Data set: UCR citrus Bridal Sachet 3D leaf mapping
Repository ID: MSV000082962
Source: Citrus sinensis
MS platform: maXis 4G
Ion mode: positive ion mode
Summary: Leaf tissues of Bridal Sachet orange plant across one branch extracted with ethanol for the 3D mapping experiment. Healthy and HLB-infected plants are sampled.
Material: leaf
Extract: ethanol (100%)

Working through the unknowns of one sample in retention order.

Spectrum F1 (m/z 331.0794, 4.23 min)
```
149.064 [0.02]
151.045 [0.02]
157.030 [0.02]
168.003 [0.02]
244.244 [0.02]
245.044 [0.02] <C13H9O5+>
246.038 [0.02]
273.043 [0.02]
301.033 [0.03] <C15H9O7+>
315.059 [0.02]
316.057 [0.19]
317.062 [0.04]
329.192 [0.07]
331.080 [1.00] <precursor>
```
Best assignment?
Tentative composition C17H15O7+. Class: Flavonoids.

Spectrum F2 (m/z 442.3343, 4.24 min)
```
117.091 [0.29] <C6H13O2+>
173.090 [0.09]
175.123 [0.07]
193.144 [0.15] <C9H21O4+>
221.157 [0.12]
233.188 [0.12] <C16H25O+>
330.117 [0.12]
378.177 [0.09]
399.208 [0.11]
421.028 [0.07]
425.309 [1.00] <C21H45O8+>
426.309 [0.19]
428.313 [0.09]
440.235 [0.10]
```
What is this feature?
Tentatively PPG (7), CC(O)COC(C)COC(C)COC(C)COC(C)COC(C)COC(C)CO or a related isomer (C21H44O8, [M+NH4]+). Class: Organooxygen compounds. This scan alone may not settle the call.
Structure candidates for C21H44O8 [M+NH4]+, most likely first: PPG (7), CC(O)COC(C)COC(C)COC(C)COC(C)COC(C)COC(C)CO, p=21% | OCCCOCCCOCCCOCCCOCCCOCCCOCCCO, p=9% | CC(O)COCC(C)OCC(C)OCC(C)OCC(C)OCC(C)OCC(C)O, p=4% | none of these, p=66%

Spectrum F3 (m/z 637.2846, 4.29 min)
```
145.101 [0.11] <C11H13+>
164.144 [0.09]
173.099 [0.09]
187.154 [0.09]
201.087 [0.13]
203.068 [0.14] <C12H11O3+>
208.072 [0.11]
257.110 [0.12]
336.208 [0.10]
397.203 [0.14] <C17H33O10+>
415.203 [0.21]
457.221 [0.25] <C26H33O7+>
475.229 [1.00] <C26H35O8+>
476.237 [0.30]
```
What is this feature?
Ion C32H45O13+, likely [M+H]+ of C32H44O13; structure open. This scan alone may not settle the call.

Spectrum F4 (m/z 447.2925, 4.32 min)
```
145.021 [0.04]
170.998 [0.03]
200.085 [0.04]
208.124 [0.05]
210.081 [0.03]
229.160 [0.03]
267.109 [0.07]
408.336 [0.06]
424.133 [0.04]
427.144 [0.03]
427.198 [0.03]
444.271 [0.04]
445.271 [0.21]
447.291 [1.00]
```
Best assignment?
Tentative composition C21H44NaO8+. Another ion of the same compound would help confirm this.

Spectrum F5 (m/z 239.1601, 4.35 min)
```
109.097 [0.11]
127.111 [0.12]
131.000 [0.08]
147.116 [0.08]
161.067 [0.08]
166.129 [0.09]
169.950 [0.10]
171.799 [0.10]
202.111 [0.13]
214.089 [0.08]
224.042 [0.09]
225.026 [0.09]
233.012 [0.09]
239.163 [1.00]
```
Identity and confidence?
Tentative composition C12H24NaO3+. Another ion of the same compound would help confirm this.

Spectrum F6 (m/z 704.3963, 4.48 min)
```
120.078 [0.11]
185.093 [0.15] <C8H13N2O3+>
221.127 [0.37] <C12H17N2O2+>
249.125 [0.22] <C18H17O+>
256.124 [0.12] <C6H18N5O6+>
273.151 [0.11] <C6H21N6O6+>
306.166 [0.11]
307.145 [0.21]
374.206 [0.16]
408.221 [0.13]
676.399 [0.18] <C33H54N7O8+>
686.407 [0.20]
687.392 [0.16]
704.393 [1.00] <precursor>
```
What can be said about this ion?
Ion C34H54N7O9+, likely [M+H]+ of C34H53N7O9; structure open. Class: Carboxylic acids and derivatives. This scan alone may not settle the call.

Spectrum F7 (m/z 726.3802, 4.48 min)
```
125.098 [0.07]
177.127 [0.07] <C12H17O+>
229.137 [0.16] <C6H18N6NaO2+>
230.148 [0.11]
349.236 [0.15]
359.054 [0.06]
373.208 [0.08]
541.272 [0.07]
682.353 [0.18]
705.383 [0.06]
706.416 [0.08]
708.367 [0.10] <C34H51N7NaO8+>
723.877 [0.06]
726.384 [1.00] <precursor>
```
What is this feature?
Ion C34H53N7NaO9+, likely [M+Na]+ of C34H53N7O9; structure open. This scan alone may not settle the call.

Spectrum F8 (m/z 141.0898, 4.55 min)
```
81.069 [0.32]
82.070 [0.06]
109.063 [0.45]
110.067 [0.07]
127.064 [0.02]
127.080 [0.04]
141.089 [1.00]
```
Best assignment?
Formula candidates: C8H13O2+ 0.36. Precursor loses CH4O to 109.063, C2H4O2 to 81.069.

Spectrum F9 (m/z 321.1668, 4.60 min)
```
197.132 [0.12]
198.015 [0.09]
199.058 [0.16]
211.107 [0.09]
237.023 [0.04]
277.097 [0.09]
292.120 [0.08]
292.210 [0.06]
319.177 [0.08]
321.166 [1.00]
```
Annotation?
Tentative composition C16H26NaO5+. Another ion of the same compound would help confirm this.

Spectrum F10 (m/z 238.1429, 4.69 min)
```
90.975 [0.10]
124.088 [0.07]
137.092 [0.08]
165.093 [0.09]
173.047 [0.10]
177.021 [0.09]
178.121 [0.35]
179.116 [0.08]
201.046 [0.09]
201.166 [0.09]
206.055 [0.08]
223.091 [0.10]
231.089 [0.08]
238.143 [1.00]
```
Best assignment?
Ion formula C13H20NO3+; adduct and structure open. This scan alone may not settle the call.

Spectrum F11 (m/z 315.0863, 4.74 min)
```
243.088 [0.03]
243.152 [0.02]
254.057 [0.20]
255.057 [0.02]
271.060 [0.02] <C15H11O5+>
279.047 [0.02]
282.054 [0.14]
283.059 [0.02]
285.045 [0.03]
290.791 [0.02]
300.070 [0.04]
307.958 [0.02]
313.181 [0.05]
315.085 [1.00] <precursor>
```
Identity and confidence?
Ion C17H15O6+, likely [M+H]+ of C17H14O6; structure open.
Structure candidates for C17H14O6 [M+H]+, most likely first: calanquinone B, COC1=CC(=O)c2ccc3cc(OC)c(O)c(OC)c3c2C1=O, p=4% | Ventinone A, COc1cc(O)c2c(c1)C(=O)c1c(O)c(C)c(C)c(O)c1C2=O, p=3% | Rhynchotechol, COc1c(O)cc2c(c1OC)C(=O)c1c(ccc(C)c1O)C2=O, p=3% | none of these, p=90%

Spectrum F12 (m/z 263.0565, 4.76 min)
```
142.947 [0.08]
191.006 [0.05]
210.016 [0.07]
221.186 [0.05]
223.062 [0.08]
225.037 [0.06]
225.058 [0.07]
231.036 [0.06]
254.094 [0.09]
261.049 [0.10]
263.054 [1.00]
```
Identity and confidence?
Likely siloxane background ion. This scan alone may not settle the call.

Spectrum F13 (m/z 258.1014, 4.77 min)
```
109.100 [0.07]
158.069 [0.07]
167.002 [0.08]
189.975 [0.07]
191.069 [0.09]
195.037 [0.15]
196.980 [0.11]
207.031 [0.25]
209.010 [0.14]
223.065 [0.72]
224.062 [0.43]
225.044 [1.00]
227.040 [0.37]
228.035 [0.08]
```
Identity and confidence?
Likely siloxane background ion.

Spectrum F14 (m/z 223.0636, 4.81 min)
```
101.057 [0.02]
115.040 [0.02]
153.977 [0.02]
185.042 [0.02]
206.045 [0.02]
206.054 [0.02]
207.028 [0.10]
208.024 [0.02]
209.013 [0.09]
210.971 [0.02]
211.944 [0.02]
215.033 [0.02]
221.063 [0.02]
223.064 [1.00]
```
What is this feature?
Likely siloxane background ion. This scan alone may not settle the call.

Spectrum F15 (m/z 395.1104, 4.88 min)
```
99.044 [0.02] <C5H7O2+>
101.062 [0.02]
173.059 [0.02] <C11H9O2+>
217.093 [0.02]
232.173 [0.01]
315.137 [0.02]
327.062 [0.03]
357.087 [0.02]
363.091 [0.02]
365.065 [0.14] <C18H14NaO7+>
379.081 [0.01] <C19H16NaO7+>
380.094 [0.04]
381.087 [0.01]
395.108 [1.00] <precursor>
```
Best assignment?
Ion C20H20NaO7+, likely [M+Na]+ of C20H20O7; structure open. This scan alone may not settle the call.

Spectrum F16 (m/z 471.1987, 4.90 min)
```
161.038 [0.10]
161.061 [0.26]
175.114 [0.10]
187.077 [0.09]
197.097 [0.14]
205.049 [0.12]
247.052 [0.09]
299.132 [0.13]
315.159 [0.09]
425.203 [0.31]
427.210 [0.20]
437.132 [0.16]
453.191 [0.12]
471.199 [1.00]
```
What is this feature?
Ion formula C26H31O8+; adduct and structure open. This scan alone may not settle the call.

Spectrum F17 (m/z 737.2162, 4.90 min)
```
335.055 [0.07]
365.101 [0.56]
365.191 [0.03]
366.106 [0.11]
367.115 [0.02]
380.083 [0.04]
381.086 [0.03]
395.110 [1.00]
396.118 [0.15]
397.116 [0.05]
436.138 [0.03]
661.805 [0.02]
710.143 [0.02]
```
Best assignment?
Formula candidates: C30H41O21+ 0.18.

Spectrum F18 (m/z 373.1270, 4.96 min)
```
166.078 [0.09]
196.034 [0.17]
211.057 [0.28]
268.029 [0.11]
311.092 [0.09] <C18H15O5+>
327.049 [0.16]
329.104 [0.18] <C18H17O6+>
340.092 [0.08]
341.071 [0.08]
341.108 [0.12]
343.081 [0.57] <C18H15O7+>
357.096 [0.10] <C19H17O7+>
358.092 [0.09]
373.127 [1.00] <precursor>
```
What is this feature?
Ion C20H21O7+, likely [M+H]+ of C20H20O7; structure open.

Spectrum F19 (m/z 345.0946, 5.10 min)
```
193.144 [0.02]
221.084 [0.02]
235.016 [0.02]
259.066 [0.02]
286.044 [0.02]
297.033 [0.02]
301.070 [0.06] <C16H13O6+>
312.049 [0.02]
313.068 [0.02] <C17H13O6+>
329.063 [0.03] <C17H13O7+>
330.071 [0.15]
341.819 [0.02]
343.111 [0.02]
345.095 [1.00] <precursor>
```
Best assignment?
Ion C18H17O7+, likely [M+H]+ of C18H16O7; structure open. Class: Flavonoids. This scan alone may not settle the call.
Structure candidates for C18H16O7 [M+H]+, most likely first: Cirsilineol, COc1cc(-c2cc(=O)c3c(O)c(OC)c(OC)cc3o2)ccc1O, p=8% | COc1cc(-c2cc(=O)c3c(O)c(OC)ccc3o2)cc(OC)c1O, p=4% | none of these, p=88%

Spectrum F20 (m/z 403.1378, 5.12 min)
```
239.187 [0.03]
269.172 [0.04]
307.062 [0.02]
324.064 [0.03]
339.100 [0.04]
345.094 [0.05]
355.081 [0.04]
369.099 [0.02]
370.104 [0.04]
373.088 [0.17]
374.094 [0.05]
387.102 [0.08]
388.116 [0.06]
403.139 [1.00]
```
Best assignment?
Ion C21H23O8+, likely [M+H]+ of C21H22O8; structure open.

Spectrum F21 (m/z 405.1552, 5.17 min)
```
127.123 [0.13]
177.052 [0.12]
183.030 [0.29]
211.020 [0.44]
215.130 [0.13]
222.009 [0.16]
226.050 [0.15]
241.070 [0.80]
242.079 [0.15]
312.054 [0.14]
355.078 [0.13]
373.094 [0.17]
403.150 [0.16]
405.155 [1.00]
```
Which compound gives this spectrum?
Ion formula C21H25O8+; adduct and structure open. This scan alone may not settle the call.

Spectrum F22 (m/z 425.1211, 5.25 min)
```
186.123 [0.02]
241.048 [0.01]
309.076 [0.02] <C18H13O5+>
309.985 [0.01]
337.030 [0.02] <C16H10NaO7+>
377.103 [0.02]
380.045 [0.03]
395.075 [0.34] <C19H16NaO8+>
396.076 [0.07]
403.122 [0.03]
404.146 [0.03]
410.097 [0.07]
423.134 [0.01]
425.119 [1.00] <precursor>
```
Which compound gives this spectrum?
Ion C21H22NaO8+, likely [M+Na]+ of C21H22O8; structure open. Class: Flavonoids. This scan alone may not settle the call.

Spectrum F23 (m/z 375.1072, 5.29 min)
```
169.013 [0.03] <C7H5O5+>
197.007 [0.06] <C8H5O6+>
302.037 [0.04]
313.067 [0.03] <C17H13O6+>
314.074 [0.05]
317.058 [0.03]
327.053 [0.13]
329.061 [0.03] <C17H13O7+>
342.075 [0.03]
345.059 [0.51] <C17H13O8+>
346.066 [0.08]
360.082 [0.10]
373.255 [0.40]
375.106 [1.00] <precursor>
```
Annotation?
Ion C19H19O8+, likely [M+H]+ of C19H18O8; structure open. Class: Flavonoids.
Structure candidates for C19H18O8 [M+H]+, most likely first: COc1ccc(O)cc1-c1cc(=O)c2c(O)c(OC)c(OC)c(OC)c2o1, p=11% | Gardenin D, COc1ccc(-c2cc(=O)c3c(O)c(OC)c(OC)c(OC)c3o2)cc1O, p=9% | 8-Methoxycirsilineol, COc1cc(-c2cc(=O)c3c(O)c(OC)c(OC)c(OC)c3o2)ccc1O, p=6% | none of these, p=74%

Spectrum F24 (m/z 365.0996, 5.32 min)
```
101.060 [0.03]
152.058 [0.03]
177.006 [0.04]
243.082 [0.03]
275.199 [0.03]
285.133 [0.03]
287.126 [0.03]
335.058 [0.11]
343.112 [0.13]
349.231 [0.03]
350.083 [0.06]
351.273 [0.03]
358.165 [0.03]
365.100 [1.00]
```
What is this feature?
Tentative composition C19H18NaO6+. This scan alone may not settle the call.

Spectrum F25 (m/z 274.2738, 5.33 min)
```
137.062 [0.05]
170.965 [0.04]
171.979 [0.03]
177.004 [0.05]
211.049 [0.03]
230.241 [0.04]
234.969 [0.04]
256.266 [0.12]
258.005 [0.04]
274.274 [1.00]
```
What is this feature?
Tentative composition C16H36NO2+.

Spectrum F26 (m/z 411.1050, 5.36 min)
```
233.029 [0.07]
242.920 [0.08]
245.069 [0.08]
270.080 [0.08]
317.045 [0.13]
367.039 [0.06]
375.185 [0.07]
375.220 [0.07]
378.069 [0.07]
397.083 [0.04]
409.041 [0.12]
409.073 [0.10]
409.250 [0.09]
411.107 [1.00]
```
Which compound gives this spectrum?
Tentative composition C20H20NaO8+. This scan alone may not settle the call.

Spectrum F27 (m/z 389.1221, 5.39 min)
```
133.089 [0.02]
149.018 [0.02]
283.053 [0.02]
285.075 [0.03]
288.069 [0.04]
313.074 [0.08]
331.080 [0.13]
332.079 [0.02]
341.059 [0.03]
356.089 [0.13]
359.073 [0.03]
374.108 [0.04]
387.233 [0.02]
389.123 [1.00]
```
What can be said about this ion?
Likely Artemetin, COc1ccc(-c2oc3cc(OC)c(OC)c(O)c3c(=O)c2OC)cc1OC or a close isomer (C20H20O8, [M+H]+).

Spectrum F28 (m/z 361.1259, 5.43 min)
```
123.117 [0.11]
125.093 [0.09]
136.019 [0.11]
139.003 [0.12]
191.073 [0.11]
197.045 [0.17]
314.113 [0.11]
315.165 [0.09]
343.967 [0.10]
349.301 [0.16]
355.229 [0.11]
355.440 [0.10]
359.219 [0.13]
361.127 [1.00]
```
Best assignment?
Ion formula C19H21O7+; adduct and structure open. This scan alone may not settle the call.

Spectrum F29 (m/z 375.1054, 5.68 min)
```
211.020 [0.05]
271.061 [0.06] <C15H11O5+>
286.082 [0.07]
297.084 [0.08]
300.068 [0.05]
314.079 [0.06]
343.079 [0.77] <C18H15O7+>
344.085 [0.20]
345.091 [0.06]
358.106 [0.15]
359.078 [0.05] <C18H15O8+>
360.080 [0.09]
373.128 [1.00]
375.108 [0.56] <precursor>
```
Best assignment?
Ion C19H19O8+, likely [M+H]+ of C19H18O8; structure open. Class: Flavonoids.
